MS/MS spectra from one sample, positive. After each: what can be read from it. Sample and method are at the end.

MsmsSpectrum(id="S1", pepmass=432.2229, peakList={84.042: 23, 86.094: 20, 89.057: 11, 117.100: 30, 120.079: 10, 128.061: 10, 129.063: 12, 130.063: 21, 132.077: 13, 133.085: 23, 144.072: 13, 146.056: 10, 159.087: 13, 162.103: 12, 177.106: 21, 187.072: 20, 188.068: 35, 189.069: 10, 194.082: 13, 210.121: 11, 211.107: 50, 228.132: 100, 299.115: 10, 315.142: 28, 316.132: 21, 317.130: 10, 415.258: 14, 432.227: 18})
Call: Best ion formula, uncertain: C21H30N5O5+. RT 2.5 min.
Peak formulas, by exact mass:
m/z 316.132 C19H16N4O+•
m/z 315.142 C16H19N4O3+
m/z 299.115 C20H15N2O+
m/z 228.132 C10H18N3O3+
m/z 211.107 C10H15N2O3+
m/z 210.121 C10H16N3O2+
m/z 194.082 C13H10N2+•
m/z 187.072 C10H9N3O+•
m/z 162.103 C11H14O+•
m/z 159.087 C5H11N4O2+
m/z 132.077 C4H10N3O2+
m/z 120.079 C8H10N+

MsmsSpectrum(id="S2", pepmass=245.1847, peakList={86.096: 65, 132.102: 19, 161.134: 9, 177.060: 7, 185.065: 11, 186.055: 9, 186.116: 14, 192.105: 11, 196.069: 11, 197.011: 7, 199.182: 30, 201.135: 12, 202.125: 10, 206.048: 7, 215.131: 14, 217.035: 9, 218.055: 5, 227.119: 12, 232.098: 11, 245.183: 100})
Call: Ion C12H25N2O3+, likely [M+H]+ of C12H24N2O3; structure open. RT 1.7 min.

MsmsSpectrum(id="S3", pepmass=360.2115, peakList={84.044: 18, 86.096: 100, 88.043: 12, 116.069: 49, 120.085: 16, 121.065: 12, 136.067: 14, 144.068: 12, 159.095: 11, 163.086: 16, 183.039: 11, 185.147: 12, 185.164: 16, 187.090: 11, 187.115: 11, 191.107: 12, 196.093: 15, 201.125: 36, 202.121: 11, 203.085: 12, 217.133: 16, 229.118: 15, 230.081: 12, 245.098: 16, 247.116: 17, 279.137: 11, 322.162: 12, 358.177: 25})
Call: Ion C16H30N3O6+, likely [M+H]+ of C16H29N3O6; structure open. A better scan would help confirm this. RT 2.4 min.
Peak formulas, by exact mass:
m/z 247.116 C11H19O6+
m/z 245.098 C9H15N3O5+•
m/z 229.118 C10H17N2O4+
m/z 217.133 C13H17N2O+
m/z 202.121 C13H16NO+
m/z 201.125 C14H17O+
m/z 196.093 C5H14N3O5+
m/z 185.164 C10H21N2O+
m/z 183.039 C7H7N2O4+
m/z 163.086 C9H11N2O+
m/z 144.068 C9H8N2+•
m/z 121.065 C8H9O+
m/z 116.069 C5H10NO2+
m/z 86.096 C5H12N+
m/z 84.044 C4H6NO+
Chance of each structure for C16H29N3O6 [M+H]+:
Asp-Leu-Ile, CCC(C)C(NC(=O)C(CC(C)C)NC(=O)C(N)CC(=O)O)C(=O)O: 0.06
Asp-Ile-Ile, CCC(C)C(NC(=O)C(NC(=O)C(N)CC(=O)O)C(C)CC)C(=O)O: 0.06
Asp-Leu-Leu, CC(C)CC(NC(=O)C(CC(C)C)NC(=O)C(N)CC(=O)O)C(=O)O: 0.04
Asp-Ile-Leu, CCC(C)C(NC(=O)C(N)CC(=O)O)C(=O)NC(CC(C)C)C(=O)O: 0.03
something else: 0.81

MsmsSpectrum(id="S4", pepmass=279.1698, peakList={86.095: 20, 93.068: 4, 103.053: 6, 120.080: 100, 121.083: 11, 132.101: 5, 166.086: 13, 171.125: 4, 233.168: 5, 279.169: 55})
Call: [M+H]+ of C15H22N2O3; a weak lead is H-Phe-Leu-OH, CC(C)CC(NC(=O)C(N)Cc1ccccc1)C(=O)O or something close to it. Likely class: Carboxylic acids and derivatives. RT 2.5 min.
Peak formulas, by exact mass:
m/z 279.169 C15H23N2O3+ precursor
m/z 166.086 C9H12NO2+
m/z 132.101 C6H14NO2+
m/z 120.080 C8H10N+
m/z 103.053 C8H7+
m/z 86.095 C5H12N+

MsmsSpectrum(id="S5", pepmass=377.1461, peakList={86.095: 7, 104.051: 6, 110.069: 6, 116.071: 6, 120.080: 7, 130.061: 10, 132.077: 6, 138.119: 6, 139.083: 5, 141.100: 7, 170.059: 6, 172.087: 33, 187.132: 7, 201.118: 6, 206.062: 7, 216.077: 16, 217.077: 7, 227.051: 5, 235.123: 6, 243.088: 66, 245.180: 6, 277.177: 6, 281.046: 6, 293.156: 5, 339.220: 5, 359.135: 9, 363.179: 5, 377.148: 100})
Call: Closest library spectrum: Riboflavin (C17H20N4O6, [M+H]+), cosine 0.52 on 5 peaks; too weak to name it. Neutral losses: H2O to 359.135. Low-mass fragments fit 120.080 C8H10N+, 116.071 C5H10NO2+, 86.095 C5H12N+. RT 2.4 min.

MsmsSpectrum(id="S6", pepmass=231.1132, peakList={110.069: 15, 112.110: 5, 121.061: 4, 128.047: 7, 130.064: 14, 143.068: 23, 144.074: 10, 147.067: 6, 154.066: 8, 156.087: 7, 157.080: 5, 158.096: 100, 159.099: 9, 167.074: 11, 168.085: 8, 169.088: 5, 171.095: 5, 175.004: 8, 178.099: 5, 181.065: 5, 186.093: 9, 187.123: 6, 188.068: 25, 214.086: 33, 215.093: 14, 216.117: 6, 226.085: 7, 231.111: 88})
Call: Ion C13H15N2O2+, likely [M+H]+ of C13H14N2O2; structure open. RT 1.7 min.
Peak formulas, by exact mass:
m/z 231.111 C13H15N2O2+ precursor
m/z 215.093 C13H13NO2+•
m/z 214.086 C13H12NO2+ (NH3 lost)
m/z 187.123 C12H15N2+ (CO2 lost)
m/z 158.096 C11H12N+ (C2H3NO2 lost)
m/z 130.064 C9H8N+
Chance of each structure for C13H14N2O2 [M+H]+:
Tetrahydroharman-3-carboxylic acid, CC1NC(C(=O)O)Cc2c1[nH]c1ccccc21: 0.14
something else: 0.86

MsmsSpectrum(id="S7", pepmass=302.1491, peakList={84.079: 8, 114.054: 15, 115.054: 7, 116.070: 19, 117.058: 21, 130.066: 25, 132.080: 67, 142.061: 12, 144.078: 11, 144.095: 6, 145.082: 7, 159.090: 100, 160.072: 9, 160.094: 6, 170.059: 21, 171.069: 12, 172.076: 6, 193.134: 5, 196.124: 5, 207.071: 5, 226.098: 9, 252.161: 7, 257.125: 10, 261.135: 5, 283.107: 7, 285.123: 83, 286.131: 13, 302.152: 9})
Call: [M+H]+ of C16H19N3O3; probably trp-pro, NC(Cc1c[nH]c2ccccc12)C(=O)N1CCCC1C(=O)O or a near isomer. Likely class: Carboxylic acids and derivatives. RT 2.4 min.
Peak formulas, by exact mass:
m/z 286.131 C16H18N2O3+•
m/z 285.123 C16H17N2O3+ (NH3 lost)
m/z 257.125 C15H17N2O2+ (CH3NO lost)
m/z 170.059 C11H8NO+
m/z 159.090 C10H11N2+
m/z 142.061 C5H8N3O2+
m/z 132.080 C9H10N+
m/z 116.070 C5H10NO2+
m/z 115.054 C9H7+
m/z 114.054 C5H8NO2+
m/z 84.079 C5H10N+
Chance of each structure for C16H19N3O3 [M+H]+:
trp-pro, NC(Cc1c[nH]c2ccccc12)C(=O)N1CCCC1C(=O)O: 0.78
something else: 0.22

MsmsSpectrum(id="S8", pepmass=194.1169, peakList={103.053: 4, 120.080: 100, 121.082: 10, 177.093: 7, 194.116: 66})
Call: Tentatively Ethyl L-phenylalanate, CCOC(=O)C(N)Cc1ccccc1 (C11H15NO2, [M+H]+). A better scan would help confirm this. RT 2.4 min.
Peak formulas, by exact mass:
m/z 194.116 C11H16NO2+ precursor
m/z 120.080 C8H10N+ (C3H6O2 lost)
m/z 103.053 C8H7+ (C3H9NO2 lost)
Chance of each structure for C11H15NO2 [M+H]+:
Ethyl L-phenylalanate, CCOC(=O)C(N)Cc1ccccc1: 0.58
something else: 0.42

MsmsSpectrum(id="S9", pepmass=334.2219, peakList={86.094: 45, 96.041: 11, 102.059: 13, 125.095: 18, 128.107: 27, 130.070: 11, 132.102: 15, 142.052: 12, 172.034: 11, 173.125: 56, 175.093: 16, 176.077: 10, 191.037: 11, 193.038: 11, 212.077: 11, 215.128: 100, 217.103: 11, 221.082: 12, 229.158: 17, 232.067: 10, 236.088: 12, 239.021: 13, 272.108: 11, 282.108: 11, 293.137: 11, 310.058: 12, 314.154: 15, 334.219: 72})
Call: Low-mass fragments fit 132.102 C6H14NO2+. RT 2.5 min.

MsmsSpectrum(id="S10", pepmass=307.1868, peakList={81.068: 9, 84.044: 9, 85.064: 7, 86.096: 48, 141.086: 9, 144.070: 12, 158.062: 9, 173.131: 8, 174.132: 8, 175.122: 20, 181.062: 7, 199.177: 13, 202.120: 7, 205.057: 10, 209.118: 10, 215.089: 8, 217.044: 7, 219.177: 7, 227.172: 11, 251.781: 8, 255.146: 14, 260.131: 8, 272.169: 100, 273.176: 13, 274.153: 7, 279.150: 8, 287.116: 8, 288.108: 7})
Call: Low-mass fragments fit 86.096 C5H12N+, 84.044 C4H6NO+. RT 2.1 min.

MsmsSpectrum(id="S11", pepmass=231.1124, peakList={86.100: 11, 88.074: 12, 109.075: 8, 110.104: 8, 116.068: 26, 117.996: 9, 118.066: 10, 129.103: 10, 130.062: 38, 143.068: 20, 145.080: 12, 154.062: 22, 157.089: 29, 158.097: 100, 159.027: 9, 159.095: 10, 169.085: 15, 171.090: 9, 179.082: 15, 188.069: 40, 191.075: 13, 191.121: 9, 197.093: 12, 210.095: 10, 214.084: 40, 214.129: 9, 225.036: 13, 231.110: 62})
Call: The ion is C13H15N2O2+. A better scan would help confirm this. RT 2.3 min.

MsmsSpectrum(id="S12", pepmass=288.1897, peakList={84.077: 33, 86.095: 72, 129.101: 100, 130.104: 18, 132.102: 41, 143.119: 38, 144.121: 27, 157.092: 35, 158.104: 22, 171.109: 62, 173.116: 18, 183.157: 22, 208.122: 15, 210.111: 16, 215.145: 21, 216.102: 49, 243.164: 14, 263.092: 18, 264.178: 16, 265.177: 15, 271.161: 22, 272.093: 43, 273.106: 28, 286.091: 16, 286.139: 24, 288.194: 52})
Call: Neutral losses: NH3 to 271.161. Low-mass fragments fit 86.095 C5H12N+. RT 2.2 min.

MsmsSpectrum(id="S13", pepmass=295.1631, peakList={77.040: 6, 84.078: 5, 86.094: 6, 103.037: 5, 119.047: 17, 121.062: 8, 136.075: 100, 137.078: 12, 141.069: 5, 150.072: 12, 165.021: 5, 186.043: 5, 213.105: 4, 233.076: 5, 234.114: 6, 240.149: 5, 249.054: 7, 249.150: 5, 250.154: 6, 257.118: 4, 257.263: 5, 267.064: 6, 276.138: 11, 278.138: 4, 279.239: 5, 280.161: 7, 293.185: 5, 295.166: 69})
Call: [M+H]+ of C15H22N2O4; a weak lead is H-Tyr-Leu-OH, CC(C)CC(NC(=O)C(N)Cc1ccc(O)cc1)C(=O)O or something close to it. Likely class: Carboxylic acids and derivatives. RT 1.9 min.
Peak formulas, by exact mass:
m/z 295.166 C15H23N2O4+ precursor
m/z 278.138 C15H20NO4+ (NH3 lost)
m/z 141.069 C11H9+
m/z 136.075 C8H10NO+
m/z 119.047 C8H7O+
m/z 103.037 C4H7O3+
Chance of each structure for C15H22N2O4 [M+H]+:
H-Tyr-Ile-OH, CCC(C)C(NC(=O)C(N)Cc1ccc(O)cc1)C(=O)O: 0.05
CCCCC(NC(=O)C(N)Cc1ccc(O)cc1)C(=O)O: 0.04
H-Tyr-Leu-OH, CC(C)CC(NC(=O)C(N)Cc1ccc(O)cc1)C(=O)O: 0.04
something else: 0.87

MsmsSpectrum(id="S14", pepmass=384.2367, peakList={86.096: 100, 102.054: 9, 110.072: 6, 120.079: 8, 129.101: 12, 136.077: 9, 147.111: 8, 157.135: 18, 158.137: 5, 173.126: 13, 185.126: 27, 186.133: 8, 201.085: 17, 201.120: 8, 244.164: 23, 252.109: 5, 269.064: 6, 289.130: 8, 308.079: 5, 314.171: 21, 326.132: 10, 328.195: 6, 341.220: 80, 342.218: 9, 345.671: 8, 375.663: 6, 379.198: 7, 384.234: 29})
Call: Low-mass fragments fit 147.111 C6H15N2O2+, 102.054 C4H8NO2+, 86.096 C5H12N+. RT 2.3 min.

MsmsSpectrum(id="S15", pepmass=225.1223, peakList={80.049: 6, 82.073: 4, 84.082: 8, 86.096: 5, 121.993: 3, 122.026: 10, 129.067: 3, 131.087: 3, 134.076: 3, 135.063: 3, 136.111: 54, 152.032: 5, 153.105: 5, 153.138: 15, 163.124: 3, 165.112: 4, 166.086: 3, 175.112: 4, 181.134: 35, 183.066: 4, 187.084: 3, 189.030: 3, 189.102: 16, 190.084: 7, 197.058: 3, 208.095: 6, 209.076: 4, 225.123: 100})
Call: Ion C11H17N2O3+, likely [M+H]+ of C11H16N2O3; structure open. RT 2.2 min.
Peak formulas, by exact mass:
m/z 225.123 C11H17N2O3+ precursor
m/z 208.095 C11H14NO3+ (NH3 lost)
m/z 190.084 C11H12NO2+ (H2O + NH3 lost)
m/z 189.102 C11H13N2O+ (2 H2O lost)
m/z 181.134 C10H17N2O+ (CO2 lost)
m/z 166.086 C9H12NO2+ (C2H5NO lost)
m/z 153.138 C9H17N2+ (C2O3 lost)
m/z 152.032 C7H6NO3+ (C4H11N lost)
m/z 136.111 C9H14N+ (C2H3NO3 lost)
m/z 86.096 C5H12N+
m/z 80.049 C5H6N+

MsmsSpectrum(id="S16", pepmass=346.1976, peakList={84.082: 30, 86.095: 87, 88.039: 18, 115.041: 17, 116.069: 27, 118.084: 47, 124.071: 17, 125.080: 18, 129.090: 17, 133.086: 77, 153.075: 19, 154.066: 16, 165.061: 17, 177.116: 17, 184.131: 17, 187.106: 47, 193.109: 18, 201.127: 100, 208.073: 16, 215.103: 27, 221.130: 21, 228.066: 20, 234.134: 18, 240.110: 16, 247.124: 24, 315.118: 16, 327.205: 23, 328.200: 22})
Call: The ion is C15H28N3O6+. A better scan would help confirm this. RT 2.3 min.

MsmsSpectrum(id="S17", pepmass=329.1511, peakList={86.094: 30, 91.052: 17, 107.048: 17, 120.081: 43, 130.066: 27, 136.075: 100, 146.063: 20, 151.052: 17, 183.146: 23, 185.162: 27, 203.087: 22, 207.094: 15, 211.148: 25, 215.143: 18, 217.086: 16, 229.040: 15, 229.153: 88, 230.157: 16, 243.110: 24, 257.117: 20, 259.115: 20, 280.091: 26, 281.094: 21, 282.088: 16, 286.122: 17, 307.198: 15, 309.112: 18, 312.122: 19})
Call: The ion is C18H21N2O4+. A better scan would help confirm this. RT 2.3 min.

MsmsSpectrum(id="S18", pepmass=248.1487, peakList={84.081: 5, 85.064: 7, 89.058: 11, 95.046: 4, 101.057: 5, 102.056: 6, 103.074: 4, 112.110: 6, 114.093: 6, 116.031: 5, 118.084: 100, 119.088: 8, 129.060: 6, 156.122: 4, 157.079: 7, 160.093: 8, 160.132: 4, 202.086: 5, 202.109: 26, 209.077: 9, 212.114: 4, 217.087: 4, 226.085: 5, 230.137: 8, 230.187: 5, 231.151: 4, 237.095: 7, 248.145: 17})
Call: Best ion formula, uncertain: C11H22NO5+. A better scan would help confirm this. RT 2.4 min.

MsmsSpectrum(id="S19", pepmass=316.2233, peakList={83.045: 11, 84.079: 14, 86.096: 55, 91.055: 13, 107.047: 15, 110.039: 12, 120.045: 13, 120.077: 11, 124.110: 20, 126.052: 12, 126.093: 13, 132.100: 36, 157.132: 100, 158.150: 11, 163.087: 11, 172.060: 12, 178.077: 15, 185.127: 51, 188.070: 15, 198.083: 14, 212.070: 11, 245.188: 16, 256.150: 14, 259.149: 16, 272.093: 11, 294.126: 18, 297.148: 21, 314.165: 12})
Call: Ion C15H30N3O4+, likely [M+H]+ of C15H29N3O4; structure open. A better scan would help confirm this. RT 2.5 min.
Peak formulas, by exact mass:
m/z 245.188 C15H23N3+•
m/z 185.127 C9H17N2O2+
m/z 172.060 C7H10NO4+
m/z 157.132 C8H17N2O+
m/z 124.110 C8H14N+
m/z 120.045 C7H6NO+
m/z 107.047 C5H5N3+•
m/z 86.096 C5H12N+
m/z 84.079 C5H10N+
Chance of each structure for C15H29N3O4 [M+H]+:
Ile-Ala-Ile, CCC(C)C(N)C(=O)NC(C)C(=O)NC(C(=O)O)C(C)CC: 0.08
Ala-Ile-Ile, CCC(C)C(NC(=O)C(NC(=O)C(C)N)C(C)CC)C(=O)O: 0.05
Ala-Leu-Leu, CC(C)CC(NC(=O)C(CC(C)C)NC(=O)C(C)N)C(=O)O: 0.05
Ala-Leu-Ile, CCC(C)C(NC(=O)C(CC(C)C)NC(=O)C(C)N)C(=O)O: 0.04
Leu-Ala-Leu, CC(C)CC(N)C(=O)NC(C)C(=O)NC(CC(C)C)C(=O)O: 0.04
something else: 0.74

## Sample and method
Sample origin: Homo sapiens
MS platform: maXis
Method: reverse phase C18, ESI positive, maXis II
Material: feces
Extract: methanol-water (1:1)
Clinical group: healthy
Project: twin study
